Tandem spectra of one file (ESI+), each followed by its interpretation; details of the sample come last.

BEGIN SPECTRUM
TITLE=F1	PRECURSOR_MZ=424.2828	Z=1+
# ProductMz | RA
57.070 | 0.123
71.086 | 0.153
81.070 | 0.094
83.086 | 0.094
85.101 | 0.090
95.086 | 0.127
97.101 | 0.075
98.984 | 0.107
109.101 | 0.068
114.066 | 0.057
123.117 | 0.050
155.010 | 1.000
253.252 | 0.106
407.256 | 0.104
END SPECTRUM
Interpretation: A weak lead: FA 16:1 amide of phenylalanine, C25H39NO3, [M+Na]+. This ion alone may not settle the call. Retention 461 s.
Peak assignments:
  407.256 = C25H36NaO3+ loss of NH3
  253.252 = C17H33O+ loss of C8H6NNaO2
  123.117 = C9H15+
  109.101 = C8H13+
  97.101 = C7H13+
  95.086 = C7H11+
  85.101 = C6H13+
  83.086 = C6H11+
  81.070 = C6H9+
  71.086 = C5H11+
  57.070 = C4H9+

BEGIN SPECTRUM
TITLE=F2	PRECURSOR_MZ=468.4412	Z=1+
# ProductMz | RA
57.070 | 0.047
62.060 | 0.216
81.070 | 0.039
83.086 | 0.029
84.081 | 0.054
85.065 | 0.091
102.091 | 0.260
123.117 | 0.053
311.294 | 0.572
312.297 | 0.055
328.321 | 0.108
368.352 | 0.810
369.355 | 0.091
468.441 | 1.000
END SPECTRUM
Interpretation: Likely CCCCCCCCCCCCCCCCCC(=O)OCCN1C(C)(C)CC(O)CC1(C)C or a close isomer (C29H57NO3, [M+H]+). Class: Fatty Acyls. Retention 464 s.
Peak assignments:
  468.441 = C29H58NO3+ (precursor)
  368.352 = C23H46NO2+ loss of C6H12O
  328.321 = C20H42NO2+ loss of C9H16O
  311.294 = C20H39O2+ loss of C9H19NO
  123.117 = C9H15+
  102.091 = C5H12NO+
  85.065 = C5H9O+
  84.081 = C5H10N+
  81.070 = C6H9+
  62.060 = C2H8NO+
  57.070 = C4H9+
Ranked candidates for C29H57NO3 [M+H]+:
  CCCCCCCCCCCCCCCCCC(=O)OCCN1C(C)(C)CC(O)CC1(C)C, p=72%
  something else, p=28%

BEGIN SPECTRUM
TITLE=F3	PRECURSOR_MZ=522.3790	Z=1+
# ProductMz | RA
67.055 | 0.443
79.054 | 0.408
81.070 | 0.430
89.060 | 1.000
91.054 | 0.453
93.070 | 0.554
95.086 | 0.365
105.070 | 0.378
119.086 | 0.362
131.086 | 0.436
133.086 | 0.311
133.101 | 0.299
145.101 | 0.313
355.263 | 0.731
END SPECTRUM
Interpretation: Likely formula C30H48O6 ([M+NH4]+, ion C30H52NO6+). Retention 465 s.
Peak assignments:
  145.101 = C11H13+
  133.101 = C10H13+
  131.086 = C10H11+
  119.086 = C9H11+
  105.070 = C8H9+
  95.086 = C7H11+
  93.070 = C7H9+
  91.054 = C7H7+
  81.070 = C6H9+
  79.054 = C6H7+
  67.055 = C5H7+

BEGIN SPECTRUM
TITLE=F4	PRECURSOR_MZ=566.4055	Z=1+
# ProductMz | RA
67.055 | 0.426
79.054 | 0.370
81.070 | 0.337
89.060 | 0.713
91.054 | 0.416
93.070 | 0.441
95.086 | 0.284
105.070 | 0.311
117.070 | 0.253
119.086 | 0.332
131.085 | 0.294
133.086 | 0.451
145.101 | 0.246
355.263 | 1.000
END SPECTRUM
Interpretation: Likely formula C32H52O7 ([M+NH4]+, ion C32H56NO7+). Retention 465 s.
Peak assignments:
  145.101 = C11H13+
  131.085 = C10H11+
  119.086 = C9H11+
  117.070 = C9H9+
  105.070 = C8H9+
  95.086 = C7H11+
  93.070 = C7H9+
  91.054 = C7H7+
  81.070 = C6H9+
  79.054 = C6H7+
  67.055 = C5H7+

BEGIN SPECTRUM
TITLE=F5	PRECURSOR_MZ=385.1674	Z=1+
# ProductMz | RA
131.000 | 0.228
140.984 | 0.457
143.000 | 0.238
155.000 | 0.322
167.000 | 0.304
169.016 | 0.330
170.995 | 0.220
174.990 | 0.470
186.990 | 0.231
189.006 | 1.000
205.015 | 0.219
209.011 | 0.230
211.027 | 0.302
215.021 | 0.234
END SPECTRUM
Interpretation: Reads as nickel adduct ion (NiC14H35N2O4S+). Retention 465 s.

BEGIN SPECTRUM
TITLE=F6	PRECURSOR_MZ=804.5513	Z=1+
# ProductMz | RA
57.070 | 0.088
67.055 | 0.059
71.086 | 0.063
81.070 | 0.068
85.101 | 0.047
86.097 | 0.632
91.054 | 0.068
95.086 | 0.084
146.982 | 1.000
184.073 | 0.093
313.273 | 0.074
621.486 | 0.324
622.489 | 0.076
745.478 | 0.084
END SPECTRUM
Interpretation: A weak lead: PC 36:4, C44H80NO8P, [M+Na]+. Retention 466 s.
Peak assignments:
  745.478 = C41H71NaO8P+ loss of C3H9N
  313.273 = C19H37O3+
  146.982 = C2H5NaO4P+
  95.086 = C7H11+
  91.054 = C7H7+
  86.097 = C5H12N+
  85.101 = C6H13+
  81.070 = C6H9+
  71.086 = C5H11+
  67.055 = C5H7+
  57.070 = C4H9+

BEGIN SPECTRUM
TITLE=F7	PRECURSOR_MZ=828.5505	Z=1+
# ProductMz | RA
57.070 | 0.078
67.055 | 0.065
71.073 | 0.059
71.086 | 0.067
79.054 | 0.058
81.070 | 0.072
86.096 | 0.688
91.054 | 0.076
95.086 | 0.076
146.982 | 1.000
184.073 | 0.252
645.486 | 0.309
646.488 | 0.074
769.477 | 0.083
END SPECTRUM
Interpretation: Likely formula C46H80NO8P ([M+Na]+, ion C46H80NNaO8P+). Class: Glycerophospholipids. Retention 466 s.
Peak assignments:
  769.477 = C43H71NaO8P+ loss of C3H9N
  146.982 = C2H5NaO4P+
  95.086 = C7H11+
  91.054 = C7H7+
  86.096 = C5H12N+
  81.070 = C6H9+
  79.054 = C6H7+
  71.086 = C5H11+
  67.055 = C5H7+
  57.070 = C4H9+

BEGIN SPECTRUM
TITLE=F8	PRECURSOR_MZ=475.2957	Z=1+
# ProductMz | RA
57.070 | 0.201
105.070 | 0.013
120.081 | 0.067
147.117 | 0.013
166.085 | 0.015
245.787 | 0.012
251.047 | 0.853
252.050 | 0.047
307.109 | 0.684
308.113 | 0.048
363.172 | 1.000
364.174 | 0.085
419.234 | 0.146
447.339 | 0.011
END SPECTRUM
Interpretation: Likely formula C28H43O4P ([M+H]+, ion C28H44O4P+). Class: Organic phosphoric acids and derivatives. Retention 467 s.
Peak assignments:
  419.234 = C24H36O4P+ loss of C4H8
  363.172 = C20H28O4P+ loss of C8H16
  307.109 = C16H20O4P+ loss of C12H24
  251.047 = C12H12O4P+
  57.070 = C4H9+
Ranked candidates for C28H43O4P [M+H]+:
  bis(2,4-ditert-butylphenyl) hydrogen phosphate, CC(C)(C)c1ccc(OP(=O)(O)Oc2ccc(C(C)(C)C)cc2C(C)(C)C)c(C(C)(C)C)c1, p=30%
  bis(2,6-ditert-butylphenyl) hydrogen phosphate, CC(C)(C)c1cccc(C(C)(C)C)c1OP(=O)(O)Oc1c(C(C)(C)C)cccc1C(C)(C)C, p=7%
  CC(C)(C)CC(C)(C)c1ccc(OP(=O)(O)Oc2ccc(C(C)(C)CC(C)(C)C)cc2)cc1, p=4%
  bis(3,5-ditert-butylphenyl) hydrogen phosphate, CC(C)(C)c1cc(OP(=O)(O)Oc2cc(C(C)(C)C)cc(C(C)(C)C)c2)cc(C(C)(C)C)c1, p=3%
  something else, p=56%

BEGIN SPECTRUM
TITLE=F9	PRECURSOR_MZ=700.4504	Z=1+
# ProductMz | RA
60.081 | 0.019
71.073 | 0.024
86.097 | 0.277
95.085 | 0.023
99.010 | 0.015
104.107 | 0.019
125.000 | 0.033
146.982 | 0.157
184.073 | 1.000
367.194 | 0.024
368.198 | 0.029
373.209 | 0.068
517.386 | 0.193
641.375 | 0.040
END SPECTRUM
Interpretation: Best ion formula, uncertain: C35H68NNaO9P+. Retention 467 s.
Peak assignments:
  146.982 = C2H5NaO4P+
  86.097 = C5H12N+

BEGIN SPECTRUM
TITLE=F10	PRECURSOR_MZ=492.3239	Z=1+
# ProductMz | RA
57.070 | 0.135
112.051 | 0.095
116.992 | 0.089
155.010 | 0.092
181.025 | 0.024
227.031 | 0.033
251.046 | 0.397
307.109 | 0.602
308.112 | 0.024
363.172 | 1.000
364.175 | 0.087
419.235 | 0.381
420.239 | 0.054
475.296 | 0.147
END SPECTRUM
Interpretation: [M+NH4]+ of C28H43O4P; best candidate, uncertain: bis(2,4-ditert-butylphenyl) hydrogen phosphate, CC(C)(C)c1ccc(OP(=O)(O)Oc2ccc(C(C)(C)C)cc2C(C)(C)C)c(C(C)(C)C)c1. Class: Organic phosphoric acids and derivatives. Retention 468 s.
Peak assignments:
  475.296 = C28H44O4P+ loss of NH3
  419.235 = C24H36O4P+ loss of C4H11N
  363.172 = C20H28O4P+ loss of C8H19N
  307.109 = C16H20O4P+ loss of C12H27N
  251.046 = C12H12O4P+
  57.070 = C4H9+
Ranked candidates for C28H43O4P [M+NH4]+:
  bis(2,4-ditert-butylphenyl) hydrogen phosphate, CC(C)(C)c1ccc(OP(=O)(O)Oc2ccc(C(C)(C)C)cc2C(C)(C)C)c(C(C)(C)C)c1, p=63%
  bis(2,6-ditert-butylphenyl) hydrogen phosphate, CC(C)(C)c1cccc(C(C)(C)C)c1OP(=O)(O)Oc1c(C(C)(C)C)cccc1C(C)(C)C, p=4%
  bis(3,5-ditert-butylphenyl) hydrogen phosphate, CC(C)(C)c1cc(OP(=O)(O)Oc2cc(C(C)(C)C)cc(C(C)(C)C)c2)cc(C(C)(C)C)c1, p=3%
  something else, p=30%

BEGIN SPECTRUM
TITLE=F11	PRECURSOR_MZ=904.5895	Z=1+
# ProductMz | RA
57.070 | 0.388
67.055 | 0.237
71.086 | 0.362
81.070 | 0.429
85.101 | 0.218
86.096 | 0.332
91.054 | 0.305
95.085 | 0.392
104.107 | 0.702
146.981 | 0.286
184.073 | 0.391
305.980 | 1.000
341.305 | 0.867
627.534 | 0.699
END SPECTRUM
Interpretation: Best ion formula, uncertain: C47H87NO13P+. This ion alone may not settle the call. Retention 468 s.
Peak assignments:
  627.534 = C41H71O4+
  341.305 = C21H41O3+
  184.073 = C5H15NO4P+
  95.085 = C7H11+
  91.054 = C7H7+
  85.101 = C6H13+
  81.070 = C6H9+
  71.086 = C5H11+
  67.055 = C5H7+
  57.070 = C4H9+

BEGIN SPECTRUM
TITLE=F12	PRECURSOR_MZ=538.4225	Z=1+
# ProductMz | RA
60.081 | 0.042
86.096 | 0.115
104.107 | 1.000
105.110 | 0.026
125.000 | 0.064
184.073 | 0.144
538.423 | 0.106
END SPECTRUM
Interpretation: Likely formula C28H60NO6P ([M+H]+, ion C28H61NO6P+). Class: Glycerophospholipids. Retention 469 s.
Peak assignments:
  538.423 = C28H61NO6P+ (precursor)
  184.073 = C5H15NO4P+
  125.000 = C2H6O4P+
  104.107 = C5H14NO+
  86.096 = C5H12N+
  60.081 = C3H10N+

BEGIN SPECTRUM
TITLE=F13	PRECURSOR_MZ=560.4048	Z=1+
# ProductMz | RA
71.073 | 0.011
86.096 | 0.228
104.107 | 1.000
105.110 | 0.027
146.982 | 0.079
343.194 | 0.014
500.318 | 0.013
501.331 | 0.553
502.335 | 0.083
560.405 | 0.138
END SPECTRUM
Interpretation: Likely the lipid LPC O-20:0 (C28H60NO6P, [M+Na]+). Retention 469 s.
Peak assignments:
  560.405 = C28H60NNaO6P+ (precursor)
  501.331 = C25H51NaO6P+ loss of C3H9N
  146.982 = C2H5NaO4P+
  104.107 = C5H14NO+
  86.096 = C5H12N+

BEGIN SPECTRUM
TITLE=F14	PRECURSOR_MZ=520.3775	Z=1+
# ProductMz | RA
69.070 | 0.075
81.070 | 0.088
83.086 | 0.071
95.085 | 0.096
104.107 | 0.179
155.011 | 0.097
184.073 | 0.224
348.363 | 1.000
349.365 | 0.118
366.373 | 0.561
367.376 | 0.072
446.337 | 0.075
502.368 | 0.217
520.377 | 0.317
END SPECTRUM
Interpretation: Likely formula C27H54NO6P ([M+H]+, ion C27H55NO6P+). Class: Glycerophospholipids. Retention 469 s.
Peak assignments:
  520.377 = C27H55NO6P+ (precursor)
  502.368 = C27H53NO5P+ loss of H2O
  366.373 = C24H48NO+ loss of C3H7O5P
  348.363 = C24H46N+ loss of C3H9O6P
  184.073 = C5H15NO4P+
  155.011 = C3H8O5P+
  104.107 = C5H14NO+
  95.085 = C7H11+
  83.086 = C6H11+
  81.070 = C6H9+
  69.070 = C5H9+

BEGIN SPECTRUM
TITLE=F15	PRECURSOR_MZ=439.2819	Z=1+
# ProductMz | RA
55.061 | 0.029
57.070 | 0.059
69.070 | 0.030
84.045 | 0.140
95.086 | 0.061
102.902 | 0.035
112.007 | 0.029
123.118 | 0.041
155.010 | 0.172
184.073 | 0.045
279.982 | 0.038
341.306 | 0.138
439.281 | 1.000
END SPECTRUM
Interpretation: Likely the lipid LPA 18:0 (C21H43O7P, [M+H]+). Retention 470 s.
Peak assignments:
  439.281 = C21H44O7P+ (precursor)
  341.306 = C21H41O3+ loss of H3PO4
  184.073 = C9H12O4+•
  155.010 = C3H8O5P+
  123.118 = C9H15+
  95.086 = C7H11+
  69.070 = C5H9+
  57.070 = C4H9+
